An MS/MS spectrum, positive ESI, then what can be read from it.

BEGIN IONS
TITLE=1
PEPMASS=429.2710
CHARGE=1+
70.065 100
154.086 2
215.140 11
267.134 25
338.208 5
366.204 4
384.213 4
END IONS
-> Ion formula probably C20H37N4O6+. A better scan would help confirm this. Confidence 0.82. tR 6.9 min.
Peaks:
- 338.208: C17H28N3O4+ loss of C3H9NO2
- 267.134: C13H19N2O4+ loss of C7H18N2O2
- 215.140: C10H19N2O3+
- 70.065: C4H8N+

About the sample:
Acquired on: Q Exactive
Preparation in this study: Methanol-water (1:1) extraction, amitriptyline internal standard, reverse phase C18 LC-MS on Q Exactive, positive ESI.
Time: 6 h
Extract: methanol-water (1:1)
Method: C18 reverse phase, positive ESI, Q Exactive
Medium: diluted BHI
Treatment: IQ
Setting: anaerobic
Run type: medium control
Dataset: Bacteroides thetaiotaomicron
MassIVE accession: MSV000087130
